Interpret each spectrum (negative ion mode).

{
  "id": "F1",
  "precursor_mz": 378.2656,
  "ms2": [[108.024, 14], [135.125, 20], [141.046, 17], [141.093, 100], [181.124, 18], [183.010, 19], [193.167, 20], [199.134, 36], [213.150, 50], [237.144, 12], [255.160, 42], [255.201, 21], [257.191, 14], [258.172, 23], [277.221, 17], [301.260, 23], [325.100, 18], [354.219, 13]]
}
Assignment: Tentative formulas, best first: C22H36NO4- (58% of fragment height). Top candidate: [M-H]- of C22H37NO4. If C22H36NO4-: fragments: 258.172 C13H24NO4-, 257.191 C18H25O-, 255.160 C14H23O4-, 213.150 C12H21O3-, 199.134 C11H19O3-, 181.124 C11H17O2-, 141.093 C8H13O2-. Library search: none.

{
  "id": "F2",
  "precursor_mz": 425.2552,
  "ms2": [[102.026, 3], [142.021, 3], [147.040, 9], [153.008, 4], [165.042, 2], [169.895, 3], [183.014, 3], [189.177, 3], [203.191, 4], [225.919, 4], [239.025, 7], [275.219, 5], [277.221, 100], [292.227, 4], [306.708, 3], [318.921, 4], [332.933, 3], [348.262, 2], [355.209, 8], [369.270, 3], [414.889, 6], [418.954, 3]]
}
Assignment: Ion formula probably C23H37O7-.

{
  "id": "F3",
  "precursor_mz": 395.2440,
  "ms2": [[134.031, 3], [135.032, 5], [140.988, 2], [143.081, 2], [167.831, 2], [181.133, 3], [183.134, 2], [186.209, 3], [189.032, 3], [193.841, 3], [197.033, 3], [199.153, 2], [200.811, 2], [203.188, 2], [233.167, 2], [255.822, 7], [274.864, 3], [277.219, 100, "C18H29O2- loss of C4H6O4"], [284.012, 3], [304.680, 2], [313.110, 3], [322.008, 3], [326.205, 3], [330.015, 6], [332.136, 3], [332.734, 4], [338.147, 3], [357.119, 11]]
}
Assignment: Ion formula probably C22H35O6-. (p = 0.87).

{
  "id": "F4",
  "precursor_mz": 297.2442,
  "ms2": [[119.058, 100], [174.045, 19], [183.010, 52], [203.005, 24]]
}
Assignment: Ion formula probably C18H33O3-. Much of the strong signal is not assigned to this ion.

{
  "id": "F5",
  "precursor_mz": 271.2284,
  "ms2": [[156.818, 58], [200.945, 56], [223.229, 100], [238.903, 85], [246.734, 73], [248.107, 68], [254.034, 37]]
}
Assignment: Ion formula probably C16H31O3-. Much of the strong signal is not assigned to this ion.

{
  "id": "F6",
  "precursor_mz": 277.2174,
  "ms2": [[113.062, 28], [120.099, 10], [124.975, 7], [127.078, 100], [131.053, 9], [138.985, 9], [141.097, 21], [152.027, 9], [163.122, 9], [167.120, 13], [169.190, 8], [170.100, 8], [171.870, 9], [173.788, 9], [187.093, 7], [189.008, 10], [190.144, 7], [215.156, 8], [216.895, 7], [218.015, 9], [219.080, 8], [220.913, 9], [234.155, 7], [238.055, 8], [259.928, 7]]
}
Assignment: Ion formula probably C18H29O2-. Much of the strong signal is not assigned to this ion.

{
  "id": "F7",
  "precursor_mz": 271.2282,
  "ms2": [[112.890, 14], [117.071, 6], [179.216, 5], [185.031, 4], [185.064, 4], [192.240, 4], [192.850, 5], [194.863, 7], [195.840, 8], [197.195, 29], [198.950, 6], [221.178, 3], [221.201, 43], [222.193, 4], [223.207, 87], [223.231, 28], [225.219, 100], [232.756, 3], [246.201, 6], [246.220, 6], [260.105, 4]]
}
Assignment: The ion is C16H31O3-.

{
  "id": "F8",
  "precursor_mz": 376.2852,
  "ms2": [[114.057, 100, "C5H8NO2-"], [116.932, 21], [275.284, 21]]
}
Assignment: Likely formula C23H39NO3 ([M-H]-, ion C23H38NO3-). (p = 0.71).

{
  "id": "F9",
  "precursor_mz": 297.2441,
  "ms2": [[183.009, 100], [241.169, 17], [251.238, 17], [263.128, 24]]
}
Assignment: The ion is C18H33O3-. Much of the strong signal is not assigned to this ion.

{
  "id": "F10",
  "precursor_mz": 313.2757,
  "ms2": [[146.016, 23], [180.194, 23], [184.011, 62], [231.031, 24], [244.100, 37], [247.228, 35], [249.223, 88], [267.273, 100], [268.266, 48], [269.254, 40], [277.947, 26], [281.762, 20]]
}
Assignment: Ion formula probably C19H37O3-. Much of the strong signal is not assigned to this ion.

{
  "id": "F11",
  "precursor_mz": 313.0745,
  "ms2": [[115.059, 8], [125.041, 6, "C7H6FO- loss of C8H4N4O2"], [143.049, 19], [147.014, 31], [153.035, 36], [157.031, 20, "C7H6FO3- loss of C8H4N4"], [159.046, 18], [165.030, 4, "C7H5N2O3- loss of C8H5FN2"], [171.047, 100], [175.015, 6], [182.031, 8], [183.045, 53, "C12H7O2- loss of C3H3FN4O"], [196.868, 9], [198.046, 26], [199.043, 84], [211.043, 52], [226.026, 8], [227.037, 62], [254.024, 14], [255.034, 54], [266.033, 5], [283.016, 12], [304.817, 8]]
}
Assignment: Ion formula probably C15H10FN4O3-. (p = 0.55).

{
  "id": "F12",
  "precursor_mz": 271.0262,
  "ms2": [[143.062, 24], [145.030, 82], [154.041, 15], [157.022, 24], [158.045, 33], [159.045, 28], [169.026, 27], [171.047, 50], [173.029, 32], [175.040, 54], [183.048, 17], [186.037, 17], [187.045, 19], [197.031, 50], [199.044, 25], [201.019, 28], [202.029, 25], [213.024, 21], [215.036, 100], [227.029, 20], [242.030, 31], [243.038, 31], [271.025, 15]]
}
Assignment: The ion is C14H7O6-. Much of the strong signal is not assigned to this ion.

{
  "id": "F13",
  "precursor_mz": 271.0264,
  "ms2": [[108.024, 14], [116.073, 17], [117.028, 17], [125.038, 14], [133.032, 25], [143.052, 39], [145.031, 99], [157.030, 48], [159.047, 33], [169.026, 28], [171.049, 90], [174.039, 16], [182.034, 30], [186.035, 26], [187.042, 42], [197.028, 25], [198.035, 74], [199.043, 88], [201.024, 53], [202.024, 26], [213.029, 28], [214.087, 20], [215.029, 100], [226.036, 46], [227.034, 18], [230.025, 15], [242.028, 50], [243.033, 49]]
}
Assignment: The ion is C14H7O6-. Much of the strong signal is not assigned to this ion.

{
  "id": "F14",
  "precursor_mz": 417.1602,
  "ms2": [[109.034, 7], [123.008, 20], [137.023, 27], [147.044, 7], [150.035, 11], [151.005, 100], [152.021, 6], [166.029, 55, "C5H9ClNO3-"], [171.104, 4], [173.114, 3], [175.042, 5], [177.020, 14, "C9H5O4-"], [179.037, 3], [181.048, 17], [190.062, 3], [191.048, 5, "C8H12ClO3-"], [193.055, 3], [203.048, 4, "C9H12ClO3-"], [210.073, 5], [215.097, 3], [229.059, 3], [237.068, 4], [239.079, 7], [240.092, 4], [257.072, 3], [329.106, 4, "C18H18ClN2O2- loss of C4H8O2"], [359.118, 3], [387.111, 8, "C20H20ClN2O4- loss of C2H6"]]
}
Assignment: Ion formula probably C22H26ClN2O4-. (p = 0.61).
